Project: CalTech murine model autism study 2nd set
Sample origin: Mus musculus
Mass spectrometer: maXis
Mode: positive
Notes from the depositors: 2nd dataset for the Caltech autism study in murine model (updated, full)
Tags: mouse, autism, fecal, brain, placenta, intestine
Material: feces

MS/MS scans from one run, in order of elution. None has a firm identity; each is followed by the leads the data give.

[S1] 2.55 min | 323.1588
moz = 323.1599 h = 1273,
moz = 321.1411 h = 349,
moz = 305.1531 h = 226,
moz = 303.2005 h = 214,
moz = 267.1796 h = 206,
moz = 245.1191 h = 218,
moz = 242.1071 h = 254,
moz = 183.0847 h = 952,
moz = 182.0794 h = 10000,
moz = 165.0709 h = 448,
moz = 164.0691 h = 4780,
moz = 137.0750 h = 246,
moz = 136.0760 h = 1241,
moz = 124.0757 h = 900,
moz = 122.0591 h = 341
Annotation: Best ion formula, uncertain: C16H23N2O5+. Estimated probability 0.51.
Assigned peaks: 323.1599 precursor | 182.0794 C9H12NO3+ | 164.0691 C9H10NO2+ | 136.0760 C8H10NO+ | 124.0757 C7H10NO+

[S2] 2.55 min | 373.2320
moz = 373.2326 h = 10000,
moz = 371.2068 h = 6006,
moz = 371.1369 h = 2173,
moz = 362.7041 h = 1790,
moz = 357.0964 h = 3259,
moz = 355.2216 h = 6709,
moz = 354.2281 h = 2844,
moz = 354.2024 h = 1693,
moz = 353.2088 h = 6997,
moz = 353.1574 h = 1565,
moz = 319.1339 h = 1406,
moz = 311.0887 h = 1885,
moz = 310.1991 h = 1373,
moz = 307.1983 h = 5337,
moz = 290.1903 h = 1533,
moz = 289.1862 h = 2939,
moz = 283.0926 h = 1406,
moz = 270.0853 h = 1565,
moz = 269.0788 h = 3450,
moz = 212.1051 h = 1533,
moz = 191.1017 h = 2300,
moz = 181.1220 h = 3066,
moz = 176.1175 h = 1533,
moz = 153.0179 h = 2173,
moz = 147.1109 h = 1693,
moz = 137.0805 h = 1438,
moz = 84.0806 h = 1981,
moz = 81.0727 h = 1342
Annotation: Precursor loses H2O to 355.2216. Low-mass fragments fit 84.0806 C5H10N+.

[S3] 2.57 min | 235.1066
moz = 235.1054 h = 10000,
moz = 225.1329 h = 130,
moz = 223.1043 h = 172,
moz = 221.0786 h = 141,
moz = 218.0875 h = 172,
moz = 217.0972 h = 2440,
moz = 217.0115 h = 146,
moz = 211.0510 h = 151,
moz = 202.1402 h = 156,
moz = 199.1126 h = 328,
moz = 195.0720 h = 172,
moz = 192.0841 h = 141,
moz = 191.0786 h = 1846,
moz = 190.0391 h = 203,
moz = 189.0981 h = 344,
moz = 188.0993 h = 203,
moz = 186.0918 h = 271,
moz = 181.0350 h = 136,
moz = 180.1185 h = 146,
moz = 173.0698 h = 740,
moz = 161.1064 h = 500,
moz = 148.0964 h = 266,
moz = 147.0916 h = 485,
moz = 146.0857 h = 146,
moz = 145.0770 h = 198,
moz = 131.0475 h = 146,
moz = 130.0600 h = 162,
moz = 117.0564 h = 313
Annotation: Ion C12H15N2O3+, likely [M+H]+ of C12H14N2O3; structure open. This scan alone may not settle the call. Estimated probability 0.79.
Assigned peaks: 235.1054 precursor | 217.0972 C12H13N2O2+ (H2O lost) | 173.0698 C10H9N2O+ (C2H6O2 lost) | 161.1064 C10H13N2+ (C2H2O3 lost) | 147.0916 C9H11N2+ (C3H4O3 lost) | 131.0475 C9H7O+ | 117.0564 C8H7N+•

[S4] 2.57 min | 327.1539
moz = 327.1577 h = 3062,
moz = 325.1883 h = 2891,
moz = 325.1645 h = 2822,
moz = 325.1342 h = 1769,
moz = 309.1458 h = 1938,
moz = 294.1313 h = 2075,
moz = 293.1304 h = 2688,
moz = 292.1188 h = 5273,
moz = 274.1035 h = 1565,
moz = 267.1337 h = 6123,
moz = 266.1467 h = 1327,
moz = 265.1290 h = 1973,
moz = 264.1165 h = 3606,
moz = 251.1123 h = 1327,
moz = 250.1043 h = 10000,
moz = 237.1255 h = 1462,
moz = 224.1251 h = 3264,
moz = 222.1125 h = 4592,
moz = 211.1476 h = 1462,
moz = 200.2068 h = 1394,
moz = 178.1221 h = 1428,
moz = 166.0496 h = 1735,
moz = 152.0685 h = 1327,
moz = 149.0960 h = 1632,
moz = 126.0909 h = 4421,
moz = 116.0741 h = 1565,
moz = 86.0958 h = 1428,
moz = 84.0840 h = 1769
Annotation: Best ion formula, uncertain: C15H23N2O6+.

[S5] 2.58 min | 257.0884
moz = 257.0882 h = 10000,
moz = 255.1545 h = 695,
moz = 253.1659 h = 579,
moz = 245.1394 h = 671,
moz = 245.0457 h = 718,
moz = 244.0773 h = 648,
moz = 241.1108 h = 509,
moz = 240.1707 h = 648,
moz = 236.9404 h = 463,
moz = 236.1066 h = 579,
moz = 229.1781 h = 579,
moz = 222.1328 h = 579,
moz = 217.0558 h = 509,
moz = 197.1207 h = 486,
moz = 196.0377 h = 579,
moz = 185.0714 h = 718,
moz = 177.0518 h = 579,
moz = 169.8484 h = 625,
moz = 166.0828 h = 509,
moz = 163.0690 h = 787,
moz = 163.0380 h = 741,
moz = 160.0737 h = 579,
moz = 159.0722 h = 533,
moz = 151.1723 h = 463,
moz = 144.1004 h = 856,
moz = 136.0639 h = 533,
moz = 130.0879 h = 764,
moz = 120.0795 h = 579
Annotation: The ion is C12H14N2NaO3+. Another ion of the same compound would help confirm this.

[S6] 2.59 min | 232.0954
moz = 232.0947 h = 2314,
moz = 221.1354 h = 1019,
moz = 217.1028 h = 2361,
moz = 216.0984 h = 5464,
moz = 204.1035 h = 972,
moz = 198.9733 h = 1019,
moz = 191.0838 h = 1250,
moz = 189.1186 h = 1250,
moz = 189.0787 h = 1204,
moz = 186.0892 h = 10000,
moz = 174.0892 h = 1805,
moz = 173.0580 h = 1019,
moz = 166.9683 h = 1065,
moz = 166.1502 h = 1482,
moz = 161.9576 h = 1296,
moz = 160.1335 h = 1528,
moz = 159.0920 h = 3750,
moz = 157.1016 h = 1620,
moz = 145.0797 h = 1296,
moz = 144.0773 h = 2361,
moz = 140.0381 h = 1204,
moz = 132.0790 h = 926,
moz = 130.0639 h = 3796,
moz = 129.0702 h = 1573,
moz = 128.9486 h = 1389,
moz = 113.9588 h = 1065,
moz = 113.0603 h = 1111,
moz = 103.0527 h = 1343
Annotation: Best ion formula, uncertain: C13H14NO3+. Much of the strong signal is not assigned to this ion.

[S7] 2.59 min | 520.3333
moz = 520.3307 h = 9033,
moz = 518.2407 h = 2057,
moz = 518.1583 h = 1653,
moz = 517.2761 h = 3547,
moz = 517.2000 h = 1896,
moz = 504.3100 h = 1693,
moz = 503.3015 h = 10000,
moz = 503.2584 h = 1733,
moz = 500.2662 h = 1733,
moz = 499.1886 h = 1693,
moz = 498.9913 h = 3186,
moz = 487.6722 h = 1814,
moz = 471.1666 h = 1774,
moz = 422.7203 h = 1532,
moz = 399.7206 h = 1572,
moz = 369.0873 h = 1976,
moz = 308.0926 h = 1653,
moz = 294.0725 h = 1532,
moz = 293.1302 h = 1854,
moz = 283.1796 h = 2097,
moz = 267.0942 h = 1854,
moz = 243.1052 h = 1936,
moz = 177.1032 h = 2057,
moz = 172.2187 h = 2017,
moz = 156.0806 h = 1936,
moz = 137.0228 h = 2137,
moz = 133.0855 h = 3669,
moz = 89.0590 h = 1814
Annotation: Best ion formula, uncertain: C22H50NO12+. This spectrum alone may not be enough to confirm it.

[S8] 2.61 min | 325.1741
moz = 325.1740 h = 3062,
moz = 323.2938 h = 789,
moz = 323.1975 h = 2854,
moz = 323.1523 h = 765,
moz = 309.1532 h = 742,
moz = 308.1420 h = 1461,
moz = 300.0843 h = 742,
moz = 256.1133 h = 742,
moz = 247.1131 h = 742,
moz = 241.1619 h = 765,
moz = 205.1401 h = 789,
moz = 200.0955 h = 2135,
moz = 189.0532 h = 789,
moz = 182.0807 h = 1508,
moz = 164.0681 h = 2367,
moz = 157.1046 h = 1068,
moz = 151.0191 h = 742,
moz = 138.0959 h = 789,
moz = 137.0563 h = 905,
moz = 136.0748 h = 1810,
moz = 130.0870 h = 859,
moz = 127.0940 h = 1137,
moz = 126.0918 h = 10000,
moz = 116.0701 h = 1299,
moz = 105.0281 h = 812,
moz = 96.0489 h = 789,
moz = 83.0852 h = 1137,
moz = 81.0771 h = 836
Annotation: Best ion formula, uncertain: C16H25N2O5+. This spectrum alone may not be enough to confirm it.

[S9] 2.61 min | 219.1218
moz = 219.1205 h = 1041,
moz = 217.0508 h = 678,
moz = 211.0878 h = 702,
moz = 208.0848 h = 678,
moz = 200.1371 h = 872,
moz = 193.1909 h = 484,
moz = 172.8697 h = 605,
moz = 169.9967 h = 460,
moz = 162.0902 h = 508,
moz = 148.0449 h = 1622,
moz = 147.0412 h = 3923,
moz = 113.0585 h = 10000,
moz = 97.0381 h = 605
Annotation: Ion C10H19O5+, likely [M+H]+ of C10H18O5; structure open. This scan alone may not settle the call. Estimated probability 0.72.
Assigned peaks: 219.1205 precursor | 113.0585 C6H9O2+

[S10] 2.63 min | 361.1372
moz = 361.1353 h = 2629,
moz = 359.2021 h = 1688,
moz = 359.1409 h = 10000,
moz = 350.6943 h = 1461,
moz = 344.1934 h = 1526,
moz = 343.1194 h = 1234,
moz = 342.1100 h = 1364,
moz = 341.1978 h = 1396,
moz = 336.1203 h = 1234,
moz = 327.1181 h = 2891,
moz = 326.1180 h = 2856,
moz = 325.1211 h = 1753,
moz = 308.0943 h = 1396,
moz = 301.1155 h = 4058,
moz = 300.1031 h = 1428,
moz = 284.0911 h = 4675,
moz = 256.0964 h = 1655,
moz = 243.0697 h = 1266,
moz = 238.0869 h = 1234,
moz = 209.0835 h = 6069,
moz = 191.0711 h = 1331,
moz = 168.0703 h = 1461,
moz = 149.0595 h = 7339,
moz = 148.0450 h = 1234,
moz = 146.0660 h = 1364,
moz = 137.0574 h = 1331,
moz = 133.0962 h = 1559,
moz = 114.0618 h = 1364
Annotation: Precursor loses C2H4O2 to 301.1155. Low-mass fragments fit 133.0962 C5H13N2O2+.

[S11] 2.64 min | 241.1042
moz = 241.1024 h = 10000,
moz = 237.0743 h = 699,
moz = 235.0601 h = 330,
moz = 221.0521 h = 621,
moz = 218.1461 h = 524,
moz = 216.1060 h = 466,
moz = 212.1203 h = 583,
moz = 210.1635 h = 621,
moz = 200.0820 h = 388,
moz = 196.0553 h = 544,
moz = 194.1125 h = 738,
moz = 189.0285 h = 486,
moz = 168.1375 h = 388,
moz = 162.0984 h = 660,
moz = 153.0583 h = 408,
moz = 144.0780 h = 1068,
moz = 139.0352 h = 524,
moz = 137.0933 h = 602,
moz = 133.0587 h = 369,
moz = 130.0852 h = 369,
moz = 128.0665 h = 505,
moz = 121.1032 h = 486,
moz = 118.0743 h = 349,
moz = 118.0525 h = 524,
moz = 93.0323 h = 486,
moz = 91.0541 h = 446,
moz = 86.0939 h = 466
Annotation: Best ion formula, uncertain: C10H18NaO5+. Another ion of the same compound would help confirm this.

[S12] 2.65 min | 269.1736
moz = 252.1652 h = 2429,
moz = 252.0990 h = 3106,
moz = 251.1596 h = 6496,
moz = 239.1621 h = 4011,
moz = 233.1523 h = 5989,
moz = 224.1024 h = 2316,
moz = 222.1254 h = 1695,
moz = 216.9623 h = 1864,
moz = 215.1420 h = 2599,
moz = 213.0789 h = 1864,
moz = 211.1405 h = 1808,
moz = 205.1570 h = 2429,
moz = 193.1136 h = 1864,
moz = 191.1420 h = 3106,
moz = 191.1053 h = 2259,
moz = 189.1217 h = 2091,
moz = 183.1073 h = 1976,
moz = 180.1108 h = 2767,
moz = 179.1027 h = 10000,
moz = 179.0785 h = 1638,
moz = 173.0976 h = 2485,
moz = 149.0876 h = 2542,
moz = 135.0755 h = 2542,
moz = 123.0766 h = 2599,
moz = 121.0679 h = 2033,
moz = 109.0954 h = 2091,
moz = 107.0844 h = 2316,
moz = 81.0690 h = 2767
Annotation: Precursor loses CH2O to 239.1621, 2 H2O to 233.1523, 3 H2O to 215.1420, CH2O2 + H2O to 205.1570. Low-mass fragments fit 107.0844 C8H11+, 81.0690 C6H9+.

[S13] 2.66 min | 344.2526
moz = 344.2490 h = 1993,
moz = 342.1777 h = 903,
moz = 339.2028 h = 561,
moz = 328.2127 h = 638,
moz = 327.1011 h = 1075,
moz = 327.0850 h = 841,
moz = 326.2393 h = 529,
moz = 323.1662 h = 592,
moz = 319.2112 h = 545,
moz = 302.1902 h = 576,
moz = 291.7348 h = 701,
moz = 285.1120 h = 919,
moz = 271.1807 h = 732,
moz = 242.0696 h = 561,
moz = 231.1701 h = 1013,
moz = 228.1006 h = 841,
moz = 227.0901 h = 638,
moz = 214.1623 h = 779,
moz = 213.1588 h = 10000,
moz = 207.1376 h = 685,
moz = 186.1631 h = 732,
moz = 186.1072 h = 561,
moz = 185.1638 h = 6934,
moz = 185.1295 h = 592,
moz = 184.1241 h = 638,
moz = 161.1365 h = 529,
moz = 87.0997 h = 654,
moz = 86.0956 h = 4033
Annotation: Best ion formula, uncertain: C17H34N3O4+. Estimated probability 0.65.
Assigned peaks: 344.2490 precursor | 231.1701 C11H23N2O3+ | 213.1588 C11H21N2O2+ | 185.1638 C10H21N2O+ | 86.0956 C5H12N+
Structure candidates for C17H33N3O4 [M+H]+, most likely first: Ile-Val-Ile, CCC(C)C(N)C(=O)NC(C(=O)NC(C(=O)O)C(C)CC)C(C)C 0.14 | Ile-Val-Leu, CCC(C)C(N)C(=O)NC(C(=O)NC(CC(C)C)C(=O)O)C(C)C 0.07 | Leu-Val-Leu, CC(C)CC(N)C(=O)NC(C(=O)NC(CC(C)C)C(=O)O)C(C)C 0.06 | Leu-Val-Ile, CCC(C)C(NC(=O)C(NC(=O)C(N)CC(C)C)C(C)C)C(=O)O 0.05 | Val-Ile-Ile, CCC(C)C(NC(=O)C(NC(=O)C(N)C(C)C)C(C)CC)C(=O)O 0.05 | not listed 0.63

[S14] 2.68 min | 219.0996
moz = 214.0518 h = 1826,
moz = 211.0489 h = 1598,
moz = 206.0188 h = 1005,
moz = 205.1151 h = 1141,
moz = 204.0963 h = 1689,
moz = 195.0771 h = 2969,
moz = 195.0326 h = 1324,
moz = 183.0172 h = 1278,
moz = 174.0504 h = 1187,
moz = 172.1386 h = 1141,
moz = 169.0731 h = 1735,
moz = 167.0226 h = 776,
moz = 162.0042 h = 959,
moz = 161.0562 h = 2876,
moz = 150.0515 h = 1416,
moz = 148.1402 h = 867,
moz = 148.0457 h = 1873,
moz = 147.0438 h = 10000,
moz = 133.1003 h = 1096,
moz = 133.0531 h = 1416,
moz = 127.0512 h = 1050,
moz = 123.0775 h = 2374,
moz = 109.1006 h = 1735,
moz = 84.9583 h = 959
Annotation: Precursor loses C3H2O3 to 133.1003. Low-mass fragments fit 133.1003 C10H13+, 109.1006 C8H13+.

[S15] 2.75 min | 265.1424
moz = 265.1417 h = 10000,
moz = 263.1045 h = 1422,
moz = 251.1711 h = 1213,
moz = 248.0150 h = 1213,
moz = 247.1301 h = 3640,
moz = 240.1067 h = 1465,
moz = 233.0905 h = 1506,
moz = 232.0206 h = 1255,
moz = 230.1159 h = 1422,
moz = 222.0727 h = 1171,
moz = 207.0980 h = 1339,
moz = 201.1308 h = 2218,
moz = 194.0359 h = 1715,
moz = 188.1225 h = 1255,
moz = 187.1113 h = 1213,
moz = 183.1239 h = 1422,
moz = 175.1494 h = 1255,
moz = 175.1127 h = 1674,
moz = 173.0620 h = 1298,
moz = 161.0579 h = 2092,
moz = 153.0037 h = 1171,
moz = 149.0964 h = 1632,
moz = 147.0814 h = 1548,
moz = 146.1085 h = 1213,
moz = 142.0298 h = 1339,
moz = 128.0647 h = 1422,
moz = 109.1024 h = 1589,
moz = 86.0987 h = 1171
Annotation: Ion C15H21O4+, likely [M+H]+ of C15H20O4; structure open.

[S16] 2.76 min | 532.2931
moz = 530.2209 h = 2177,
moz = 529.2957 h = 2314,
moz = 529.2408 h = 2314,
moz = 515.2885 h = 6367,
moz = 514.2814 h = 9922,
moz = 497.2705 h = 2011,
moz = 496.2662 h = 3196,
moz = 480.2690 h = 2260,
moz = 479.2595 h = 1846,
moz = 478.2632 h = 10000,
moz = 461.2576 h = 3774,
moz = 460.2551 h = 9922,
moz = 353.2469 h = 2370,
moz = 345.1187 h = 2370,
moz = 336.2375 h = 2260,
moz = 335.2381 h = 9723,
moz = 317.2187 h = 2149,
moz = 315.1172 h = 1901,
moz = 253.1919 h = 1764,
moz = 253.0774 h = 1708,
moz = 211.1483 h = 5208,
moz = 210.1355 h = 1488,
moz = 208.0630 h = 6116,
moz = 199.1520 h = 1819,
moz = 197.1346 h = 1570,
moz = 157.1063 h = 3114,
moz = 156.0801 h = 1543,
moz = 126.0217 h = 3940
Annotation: Ion C26H46NO8S+, likely [M+H]+ of C26H45NO8S; structure open.

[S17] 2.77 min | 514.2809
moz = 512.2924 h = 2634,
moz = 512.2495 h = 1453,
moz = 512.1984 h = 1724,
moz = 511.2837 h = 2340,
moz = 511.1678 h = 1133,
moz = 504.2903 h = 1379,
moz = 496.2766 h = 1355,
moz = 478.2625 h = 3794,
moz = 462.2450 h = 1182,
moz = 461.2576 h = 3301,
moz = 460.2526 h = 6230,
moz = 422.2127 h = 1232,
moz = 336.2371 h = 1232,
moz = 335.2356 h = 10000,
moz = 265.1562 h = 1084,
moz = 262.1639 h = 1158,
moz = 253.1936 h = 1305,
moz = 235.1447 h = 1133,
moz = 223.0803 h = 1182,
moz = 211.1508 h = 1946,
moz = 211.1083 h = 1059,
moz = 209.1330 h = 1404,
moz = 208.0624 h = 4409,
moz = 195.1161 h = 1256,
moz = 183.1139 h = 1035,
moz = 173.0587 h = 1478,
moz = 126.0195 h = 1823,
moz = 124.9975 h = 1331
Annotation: Tentatively CC(CCC(=O)NCCS(=O)(=O)O)C1CCC2C3C(O)CC4CC(=O)CCC4(C)C3CC(O)C12C or a related isomer (C26H43NO7S, [M+H]+). Class: Steroids and steroid derivatives. Estimated probability 0.54.
Assigned peaks: 478.2625 C26H40NO5S+ (2 H2O lost) | 461.2576 C26H39NO4S+• | 422.2127 C22H32NO7+ (C4H12S lost) | 335.2356 C24H31O+ | 265.1562 C19H21O+ | 262.1639 C12H24NO5+ | 253.1936 C19H25+ | 223.0803 C8H15O7+ | 211.1508 C13H23S+ | 208.0624 C7H14NO4S+ | 195.1161 C15H15+ | 173.0587 C11H9O2+
Structure candidates for C26H43NO7S [M+H]+, most likely first: 7-oxo-taurodeoxycholate, CC(CCC(=O)NCCS(=O)(=O)O)C1CCC2C3C(=O)CC4CC(O)CCC4(C)C3CC(O)C12C 0.30 | CC(CCC(=O)NCCS(=O)(=O)O)C1CCC23C4C(CC(O)C12C)C1(C)CCC(O)CC1CC43O 0.06 | CC(CCC(=O)NCCS(=O)(=O)O)C1CCC2C3C(O)CC4CC(=O)CCC4(C)C3CC(O)C12C 0.04 | not listed 0.60

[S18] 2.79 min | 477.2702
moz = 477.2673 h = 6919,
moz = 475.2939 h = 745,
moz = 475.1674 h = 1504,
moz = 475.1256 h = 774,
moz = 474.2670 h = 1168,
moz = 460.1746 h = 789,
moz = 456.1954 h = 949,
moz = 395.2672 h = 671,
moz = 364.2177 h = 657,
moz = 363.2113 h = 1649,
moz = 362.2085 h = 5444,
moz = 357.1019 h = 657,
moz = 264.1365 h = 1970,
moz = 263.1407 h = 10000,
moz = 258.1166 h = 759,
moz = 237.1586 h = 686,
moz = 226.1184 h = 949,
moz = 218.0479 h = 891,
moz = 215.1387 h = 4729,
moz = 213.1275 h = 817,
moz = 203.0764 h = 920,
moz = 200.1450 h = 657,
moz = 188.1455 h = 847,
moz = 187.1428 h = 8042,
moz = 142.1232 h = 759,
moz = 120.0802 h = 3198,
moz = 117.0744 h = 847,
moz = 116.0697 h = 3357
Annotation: Ion C24H37N4O6+, likely [M+H]+ of C24H36N4O6; structure open. Estimated probability 0.94.
Assigned peaks: 477.2673 precursor | 237.1586 C13H21N2O2+ | 226.1184 C10H16N3O3+ | 215.1387 C10H19N2O3+ | 213.1275 C15H17O+ | 203.0764 C6H11N4O4+ | 187.1428 C9H19N2O2+ | 120.0802 C8H10N+ | 116.0697 C5H10NO2+
Structure candidates for C24H36N4O6 [M+H]+, most likely first: CCC(C)C(NC(=O)C(N)C(C)O)C(=O)NC(Cc1ccccc1)C(=O)N1CCCC1C(=O)O (in silico) 0.11 | CC(C)CC(NC(=O)C(N)C(C)O)C(=O)NC(Cc1ccccc1)C(=O)N1CCCC1C(=O)O (in silico) 0.06 | not listed 0.83

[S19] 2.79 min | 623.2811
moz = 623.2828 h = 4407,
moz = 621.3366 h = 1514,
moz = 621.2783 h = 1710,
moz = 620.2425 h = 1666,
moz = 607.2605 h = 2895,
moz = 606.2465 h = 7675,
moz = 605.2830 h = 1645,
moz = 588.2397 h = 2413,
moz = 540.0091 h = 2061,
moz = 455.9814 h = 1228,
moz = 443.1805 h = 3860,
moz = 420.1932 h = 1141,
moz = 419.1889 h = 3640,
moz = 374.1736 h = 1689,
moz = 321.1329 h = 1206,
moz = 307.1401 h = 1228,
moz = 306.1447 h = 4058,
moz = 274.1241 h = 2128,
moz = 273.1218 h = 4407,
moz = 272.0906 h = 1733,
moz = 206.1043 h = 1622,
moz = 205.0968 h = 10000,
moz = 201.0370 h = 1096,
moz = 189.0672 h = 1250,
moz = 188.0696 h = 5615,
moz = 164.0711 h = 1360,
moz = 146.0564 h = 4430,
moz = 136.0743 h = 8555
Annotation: Best ion formula, uncertain: C31H39N6O8+. Estimated probability 0.62.
Assigned peaks: 623.2828 precursor | 607.2605 C31H37N5O8+• | 588.2397 C31H34N5O7+ (H2O + NH3 lost) | 374.1736 C24H24NO3+ | 273.1218 C15H17N2O3+ | 206.1043 C11H14N2O2+• | 205.0968 C11H13N2O2+ | 201.0370 C6H7N3O5+• | 188.0696 C11H10NO2+ | 136.0743 C8H10NO+
